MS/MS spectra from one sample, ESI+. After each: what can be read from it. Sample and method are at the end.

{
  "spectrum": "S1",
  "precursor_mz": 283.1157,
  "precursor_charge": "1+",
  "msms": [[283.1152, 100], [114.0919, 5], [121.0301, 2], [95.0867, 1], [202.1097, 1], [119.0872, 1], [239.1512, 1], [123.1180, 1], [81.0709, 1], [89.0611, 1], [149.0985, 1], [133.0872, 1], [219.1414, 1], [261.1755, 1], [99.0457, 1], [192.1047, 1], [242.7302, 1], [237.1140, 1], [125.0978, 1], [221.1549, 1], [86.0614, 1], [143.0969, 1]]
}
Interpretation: Ion formula probably C12H20NaO6+. Another ion of the same compound would help confirm this. Elutes at 2.6 min.

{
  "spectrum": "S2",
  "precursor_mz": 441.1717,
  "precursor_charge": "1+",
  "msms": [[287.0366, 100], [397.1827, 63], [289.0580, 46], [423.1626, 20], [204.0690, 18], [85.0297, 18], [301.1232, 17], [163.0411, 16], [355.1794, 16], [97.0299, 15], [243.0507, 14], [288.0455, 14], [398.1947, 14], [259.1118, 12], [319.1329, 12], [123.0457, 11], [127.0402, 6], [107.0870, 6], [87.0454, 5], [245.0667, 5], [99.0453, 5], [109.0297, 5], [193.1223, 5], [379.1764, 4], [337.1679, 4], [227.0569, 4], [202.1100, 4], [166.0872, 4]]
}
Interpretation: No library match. No formula scored well. Neutral losses: H2O to 423.1626, CO2 to 397.1827. Elutes at 2.7 min.

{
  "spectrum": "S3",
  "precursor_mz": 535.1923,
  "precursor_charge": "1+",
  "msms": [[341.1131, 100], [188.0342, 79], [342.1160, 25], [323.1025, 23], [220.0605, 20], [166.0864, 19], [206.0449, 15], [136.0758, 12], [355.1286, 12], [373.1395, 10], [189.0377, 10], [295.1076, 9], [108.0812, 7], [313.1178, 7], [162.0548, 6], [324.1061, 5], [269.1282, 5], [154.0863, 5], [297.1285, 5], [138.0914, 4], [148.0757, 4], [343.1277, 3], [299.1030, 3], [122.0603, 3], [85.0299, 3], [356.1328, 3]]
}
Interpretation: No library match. Tentative formulas, best first: C25H31N2O11+ (score 0.36, explains 96%). Neutral losses: C6H12O6 to 355.1286. Low-mass fragments fit 108.0812 C7H10N+. Elutes at 2.7 min.

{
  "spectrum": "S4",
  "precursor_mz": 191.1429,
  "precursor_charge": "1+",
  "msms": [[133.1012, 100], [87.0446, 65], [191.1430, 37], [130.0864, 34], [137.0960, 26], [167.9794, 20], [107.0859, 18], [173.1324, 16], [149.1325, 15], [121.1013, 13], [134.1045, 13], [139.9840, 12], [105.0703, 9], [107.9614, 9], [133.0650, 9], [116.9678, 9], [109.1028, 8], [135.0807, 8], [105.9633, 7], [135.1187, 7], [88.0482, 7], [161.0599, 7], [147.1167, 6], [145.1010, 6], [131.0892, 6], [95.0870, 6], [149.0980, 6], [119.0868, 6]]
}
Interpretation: The ion is C13H19O+. This scan alone may not settle the call. (p = 0.98). Elutes at 2.7 min.
Peak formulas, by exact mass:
  m/z 105.0703 C8H9+ loss of C5H10O
  m/z 107.0859 C8H11+ loss of C5H8O
  m/z 121.1013 C9H13+ loss of C4H6O
  m/z 133.0650 C9H9O+ loss of C4H10
  m/z 133.1012 C10H13+ loss of C3H6O
  m/z 135.0807 C9H11O+ loss of C4H8
  m/z 137.0960 C9H13O+ loss of C4H6
  m/z 145.1010 C11H13+ loss of C2H6O
  m/z 147.1167 C11H15+ loss of C2H4O
  m/z 149.1325 C11H17+ loss of C2H2O
  m/z 173.1324 C13H17+ loss of H2O
  m/z 191.1430 precursor
Chance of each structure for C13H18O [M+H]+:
  4-(2,6,6-trimethylcyclohex-2-en-1-ylidene)but-3-en-2-one, CC(=O)C=C=C1C(C)=CCCC1(C)C, p=0.29
  4-[(E)-but-2-enylidene]-3,5,5-trimethylcyclohex-2-en-1-one, CC=CC=C1C(C)=CC(=O)CC1(C)C, p=0.06
  none of these, p=0.65

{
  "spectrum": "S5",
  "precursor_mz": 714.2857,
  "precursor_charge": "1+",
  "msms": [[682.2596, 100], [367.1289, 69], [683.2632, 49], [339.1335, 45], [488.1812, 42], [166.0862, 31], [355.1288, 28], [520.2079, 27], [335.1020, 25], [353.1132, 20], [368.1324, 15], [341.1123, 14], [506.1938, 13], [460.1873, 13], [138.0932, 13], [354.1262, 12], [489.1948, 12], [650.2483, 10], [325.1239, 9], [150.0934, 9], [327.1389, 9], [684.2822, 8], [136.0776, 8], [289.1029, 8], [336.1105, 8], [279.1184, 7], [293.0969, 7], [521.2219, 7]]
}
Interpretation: Ion C35H44N3O13+, likely [M+H]+ of C35H43N3O13; structure open. (p = 0.78). Elutes at 2.7 min.
Peak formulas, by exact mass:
  m/z 166.0862 C9H12NO2+
  m/z 335.1020 C19H15N2O4+
  m/z 339.1335 C19H19N2O4+
  m/z 341.1123 C18H17N2O5+
  m/z 353.1132 C19H17N2O5+
  m/z 355.1288 C19H19N2O5+
  m/z 367.1289 C20H19N2O5+
  m/z 460.1873 C26H26N3O5+
  m/z 488.1812 C27H26N3O6+
  m/z 506.1938 C27H28N3O7+
  m/z 520.2079 C28H30N3O7+
  m/z 521.2219 C23H37O13+
  m/z 682.2596 C34H40N3O12+ loss of CH4O

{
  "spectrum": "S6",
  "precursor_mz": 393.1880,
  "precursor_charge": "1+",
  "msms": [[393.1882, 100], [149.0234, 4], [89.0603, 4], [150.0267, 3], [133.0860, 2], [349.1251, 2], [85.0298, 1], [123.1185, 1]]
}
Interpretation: Ion formula probably C19H30NaO7+. Another ion of the same compound would help confirm this. (p = 0.86). Elutes at 2.7 min.
Peak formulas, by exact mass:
  m/z 89.0603 C4H9O2+
  m/z 133.0860 C6H13O3+
  m/z 149.0234 C8H5O3+
  m/z 349.1251 C16H22NaO7+ loss of C3H8
  m/z 393.1882 precursor

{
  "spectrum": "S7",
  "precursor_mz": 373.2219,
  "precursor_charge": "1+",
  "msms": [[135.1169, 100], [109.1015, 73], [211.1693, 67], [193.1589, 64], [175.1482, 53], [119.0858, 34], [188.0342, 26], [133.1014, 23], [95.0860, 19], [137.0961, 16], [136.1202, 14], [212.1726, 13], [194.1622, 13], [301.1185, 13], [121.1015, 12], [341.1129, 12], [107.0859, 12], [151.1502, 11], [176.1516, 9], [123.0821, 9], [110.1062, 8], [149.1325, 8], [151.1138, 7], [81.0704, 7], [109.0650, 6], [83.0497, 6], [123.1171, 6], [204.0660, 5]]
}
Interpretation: Ion C19H33O7+, likely [M+H]+ of C19H32O7; structure open. (p = 0.97). Elutes at 2.7 min.
Peak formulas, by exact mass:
  m/z 81.0704 C6H9+
  m/z 83.0497 C5H7O+
  m/z 95.0860 C7H11+
  m/z 107.0859 C8H11+
  m/z 109.0650 C7H9O+
  m/z 109.1015 C8H13+
  m/z 119.0858 C9H11+
  m/z 121.1015 C9H13+
  m/z 123.1171 C9H15+
  m/z 133.1014 C10H13+
  m/z 135.1169 C10H15+
  m/z 137.0961 C9H13O+
  m/z 149.1325 C11H17+
  m/z 175.1482 C13H19+
  m/z 193.1589 C13H21O+
  m/z 211.1693 C13H23O2+
Chance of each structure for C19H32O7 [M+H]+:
  CC1=CC(=O)CC(C)(C)C1CCC(C)OC1OC(CO)C(O)C(O)C1O, p=0.12
  none of these, p=0.88

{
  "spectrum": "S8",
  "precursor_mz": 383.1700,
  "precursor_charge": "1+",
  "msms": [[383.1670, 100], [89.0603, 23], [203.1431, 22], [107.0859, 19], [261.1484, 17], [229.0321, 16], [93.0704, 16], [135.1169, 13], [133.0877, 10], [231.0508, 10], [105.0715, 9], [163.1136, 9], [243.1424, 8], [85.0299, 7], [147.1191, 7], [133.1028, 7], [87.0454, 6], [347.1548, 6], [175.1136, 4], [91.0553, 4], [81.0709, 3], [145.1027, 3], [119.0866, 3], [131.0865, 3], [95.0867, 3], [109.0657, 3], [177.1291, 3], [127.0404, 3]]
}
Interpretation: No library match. No formula scored well. Low-mass fragments fit 135.1169 C10H15+, 131.0865 C10H11+, 119.0866 C9H11+, 109.0657 C7H9O+, 107.0859 C8H11+, 93.0704 C7H9+, 89.0603 C4H9O2+. Elutes at 2.7 min.

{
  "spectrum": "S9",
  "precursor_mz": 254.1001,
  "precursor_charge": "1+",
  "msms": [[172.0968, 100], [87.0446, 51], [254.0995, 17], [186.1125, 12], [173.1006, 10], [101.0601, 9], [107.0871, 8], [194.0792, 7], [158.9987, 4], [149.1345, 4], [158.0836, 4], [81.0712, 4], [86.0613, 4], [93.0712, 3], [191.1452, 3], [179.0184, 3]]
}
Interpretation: Tentatively 2-[acetyl(2-acetyloxyethyl)amino]ethyl acetate, CC(=O)OCCN(CCOC(C)=O)C(C)=O (C10H17NO5, [M+Na]+). (p = 0.62). Elutes at 2.7 min.
Peak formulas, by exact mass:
  m/z 87.0446 C4H7O2+
  m/z 101.0601 C5H9O2+
  m/z 172.0968 C8H14NO3+ loss of C2H3NaO2
  m/z 186.1125 C9H16NO3+ loss of CHNaO2
  m/z 194.0792 C8H13NNaO3+ loss of C2H4O2
  m/z 254.0995 precursor
Chance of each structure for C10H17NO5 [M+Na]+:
  2-[acetyl(2-acetyloxyethyl)amino]ethyl acetate, CC(=O)OCCN(CCOC(C)=O)C(C)=O, p=0.62
  none of these, p=0.38

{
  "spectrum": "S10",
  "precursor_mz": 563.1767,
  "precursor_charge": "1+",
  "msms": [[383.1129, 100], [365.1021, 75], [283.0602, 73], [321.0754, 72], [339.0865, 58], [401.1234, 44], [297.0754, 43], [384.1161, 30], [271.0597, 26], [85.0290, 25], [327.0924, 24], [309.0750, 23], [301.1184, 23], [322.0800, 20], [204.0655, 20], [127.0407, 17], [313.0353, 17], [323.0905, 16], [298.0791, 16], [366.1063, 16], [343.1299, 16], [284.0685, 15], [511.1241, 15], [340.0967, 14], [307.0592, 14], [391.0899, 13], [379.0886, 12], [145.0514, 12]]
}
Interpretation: Ion C27H31O13+, likely [M+H]+ of C27H30O13; structure open. This scan alone may not settle the call. (p = 0.80). Elutes at 2.7 min.
Peak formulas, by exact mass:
  m/z 85.0290 C4H5O2+
  m/z 271.0597 C15H11O5+
  m/z 283.0602 C16H11O5+
  m/z 284.0685 C16H12O5+•
  m/z 297.0754 C17H13O5+
  m/z 307.0592 C18H11O5+
  m/z 309.0750 C18H13O5+
  m/z 313.0353 C16H9O7+
  m/z 321.0754 C19H13O5+
  m/z 323.0905 C19H15O5+
  m/z 327.0924 C11H19O11+
  m/z 339.0865 C19H15O6+
  m/z 365.1021 C21H17O6+
  m/z 379.0886 C14H19O12+
  m/z 383.1129 C21H19O7+
  m/z 401.1234 C21H21O8+
  m/z 511.1241 C26H23O11+ loss of CH8O2

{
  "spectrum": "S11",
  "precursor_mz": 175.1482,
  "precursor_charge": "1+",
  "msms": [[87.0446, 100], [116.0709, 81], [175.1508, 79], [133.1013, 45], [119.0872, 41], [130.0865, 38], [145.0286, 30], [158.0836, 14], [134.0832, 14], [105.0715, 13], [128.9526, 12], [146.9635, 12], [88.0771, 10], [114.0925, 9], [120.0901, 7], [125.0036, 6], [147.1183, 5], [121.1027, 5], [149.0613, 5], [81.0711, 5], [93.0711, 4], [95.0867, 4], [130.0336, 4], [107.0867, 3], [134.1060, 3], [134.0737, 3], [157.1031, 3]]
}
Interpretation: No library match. No formula scored well. Neutral losses: C3H6 to 133.1013. Low-mass fragments fit 133.1013 C10H13+. Elutes at 2.8 min.

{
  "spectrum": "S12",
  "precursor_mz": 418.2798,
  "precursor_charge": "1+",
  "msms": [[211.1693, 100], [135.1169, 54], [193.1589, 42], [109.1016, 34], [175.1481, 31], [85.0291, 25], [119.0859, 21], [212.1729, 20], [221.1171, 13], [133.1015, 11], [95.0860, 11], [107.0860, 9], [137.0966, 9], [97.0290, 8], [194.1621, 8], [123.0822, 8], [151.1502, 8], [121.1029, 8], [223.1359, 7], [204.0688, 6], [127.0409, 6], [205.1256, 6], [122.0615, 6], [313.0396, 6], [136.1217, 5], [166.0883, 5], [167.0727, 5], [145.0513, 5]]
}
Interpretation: Ion C21H40NO7+, likely [M+NH4]+ of C21H36O7; structure open. (p = 0.87). Elutes at 2.8 min.
Peak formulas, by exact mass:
  m/z 85.0291 C4H5O2+
  m/z 95.0860 C7H11+
  m/z 97.0290 C5H5O2+
  m/z 107.0860 C8H11+
  m/z 109.1016 C8H13+
  m/z 119.0859 C9H11+
  m/z 133.1015 C10H13+
  m/z 135.1169 C10H15+
  m/z 137.0966 C9H13O+
  m/z 175.1481 C13H19+
  m/z 193.1589 C13H21O+
  m/z 211.1693 C13H23O2+
  m/z 221.1171 C13H17O3+

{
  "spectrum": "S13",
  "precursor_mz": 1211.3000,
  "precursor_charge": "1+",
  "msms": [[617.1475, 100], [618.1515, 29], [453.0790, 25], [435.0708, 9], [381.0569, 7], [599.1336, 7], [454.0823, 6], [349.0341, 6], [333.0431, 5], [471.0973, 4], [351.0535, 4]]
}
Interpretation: The ion is C54H60NaO30+. Some main peaks are unassigned, so the spectrum may be mixed. Elutes at 2.8 min.

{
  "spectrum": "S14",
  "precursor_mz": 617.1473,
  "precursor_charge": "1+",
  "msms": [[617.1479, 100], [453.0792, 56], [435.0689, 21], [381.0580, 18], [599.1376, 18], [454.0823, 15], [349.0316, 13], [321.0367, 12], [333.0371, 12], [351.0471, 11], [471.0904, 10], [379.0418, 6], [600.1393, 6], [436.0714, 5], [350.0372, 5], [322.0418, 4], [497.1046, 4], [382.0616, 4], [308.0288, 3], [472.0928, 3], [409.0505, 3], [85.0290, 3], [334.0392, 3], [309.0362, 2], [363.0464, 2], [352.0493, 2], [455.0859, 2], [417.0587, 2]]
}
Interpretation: [M+Na]+ of C27H30O15; probably 2''-O-rhamnosylisoorietin, CC1OC(OC2C(c3c(O)cc4oc(-c5ccc(O)c(O)c5)cc(=O)c4c3O)OC(CO)C(O)C2O)C(O)C(O)C1O or a near isomer. (p = 0.85). Elutes at 2.8 min.
Peak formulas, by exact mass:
  m/z 85.0290 C4H5O2+
  m/z 309.0362 C15H10NaO6+
  m/z 321.0367 C16H10NaO6+
  m/z 333.0371 C17H10NaO6+
  m/z 349.0316 C17H10NaO7+
  m/z 351.0471 C17H12NaO7+
  m/z 379.0418 C18H12NaO8+
  m/z 381.0580 C18H14NaO8+
  m/z 435.0689 C21H16NaO9+
  m/z 453.0792 C21H18NaO10+
  m/z 471.0904 C21H20NaO11+
  m/z 497.1046 C23H22NaO11+
  m/z 599.1376 C27H28NaO14+ loss of H2O
  m/z 617.1479 precursor
Chance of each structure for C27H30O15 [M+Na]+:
  2''-O-rhamnosylisoorietin, CC1OC(OC2C(c3c(O)cc4oc(-c5ccc(O)c(O)c5)cc(=O)c4c3O)OC(CO)C(O)C2O)C(O)C(O)C1O, p=0.33
  Orientin 2''-O-rhamnoside, CC1OC(OC2C(c3c(O)cc(O)c4c(=O)cc(-c5ccc(O)c(O)c5)oc34)OC(CO)C(O)C2O)C(O)C(O)C1O, p=0.04
  none of these, p=0.63

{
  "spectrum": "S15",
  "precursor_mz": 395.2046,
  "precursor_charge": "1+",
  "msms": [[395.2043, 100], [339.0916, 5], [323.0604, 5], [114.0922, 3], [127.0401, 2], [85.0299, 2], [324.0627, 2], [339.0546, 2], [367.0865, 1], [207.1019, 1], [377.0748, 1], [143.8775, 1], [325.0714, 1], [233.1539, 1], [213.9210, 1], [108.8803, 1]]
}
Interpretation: The ion is C19H32NaO7+. Another ion of the same compound would help confirm this. Elutes at 2.8 min.

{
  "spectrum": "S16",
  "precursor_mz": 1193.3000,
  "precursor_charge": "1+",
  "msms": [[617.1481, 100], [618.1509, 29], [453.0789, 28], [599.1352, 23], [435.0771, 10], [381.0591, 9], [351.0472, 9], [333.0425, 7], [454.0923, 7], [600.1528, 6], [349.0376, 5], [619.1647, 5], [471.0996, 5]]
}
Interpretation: Ion formula probably C54H58NaO29+. Another ion of the same compound would help confirm this. Some main peaks are unassigned, so the spectrum may be mixed. Elutes at 2.8 min.

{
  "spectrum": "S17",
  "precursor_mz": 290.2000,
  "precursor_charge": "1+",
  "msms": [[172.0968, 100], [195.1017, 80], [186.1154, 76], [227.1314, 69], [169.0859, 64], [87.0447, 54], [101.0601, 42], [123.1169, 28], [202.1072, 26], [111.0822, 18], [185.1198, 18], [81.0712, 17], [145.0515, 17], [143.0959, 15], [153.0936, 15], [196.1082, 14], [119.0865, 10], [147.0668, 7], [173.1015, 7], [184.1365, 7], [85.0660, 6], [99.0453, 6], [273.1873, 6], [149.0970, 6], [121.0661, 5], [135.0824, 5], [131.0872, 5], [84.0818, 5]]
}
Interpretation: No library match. No formula scored well. Low-mass fragments fit 123.1169 C9H15+, 87.0447 C4H7O2+. Elutes at 2.8 min.

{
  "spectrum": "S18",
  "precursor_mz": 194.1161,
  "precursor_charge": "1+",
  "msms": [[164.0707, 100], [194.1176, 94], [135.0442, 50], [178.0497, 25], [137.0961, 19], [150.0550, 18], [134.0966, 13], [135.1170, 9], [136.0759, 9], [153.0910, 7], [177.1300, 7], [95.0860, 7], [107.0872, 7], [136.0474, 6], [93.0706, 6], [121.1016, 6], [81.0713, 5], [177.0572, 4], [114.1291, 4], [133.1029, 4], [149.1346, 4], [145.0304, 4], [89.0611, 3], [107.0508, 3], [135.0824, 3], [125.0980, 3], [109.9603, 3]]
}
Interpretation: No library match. No formula scored well. Low-mass fragments fit 136.0759 C8H10NO+, 135.1170 C10H15+, 134.0966 C9H12N+, 121.1016 C9H13+, 95.0860 C7H11+. Elutes at 2.9 min.

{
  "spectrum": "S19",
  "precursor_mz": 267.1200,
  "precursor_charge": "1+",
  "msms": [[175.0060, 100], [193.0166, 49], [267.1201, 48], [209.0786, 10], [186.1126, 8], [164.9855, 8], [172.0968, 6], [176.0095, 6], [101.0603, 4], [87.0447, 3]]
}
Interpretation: Ion formula probably C12H20NaO5+. This scan alone may not settle the call. Some main peaks are unassigned, so the spectrum may be mixed. Elutes at 2.9 min.

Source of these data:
Species: Zea mays
Mass spectrometer: Q-Exactive
Health: infected
Method: Q-Exactive LC-MS/MS
Title: 3D-Maize I
Tags: Maize, Metabolomics, LC-MS/MS
Accession: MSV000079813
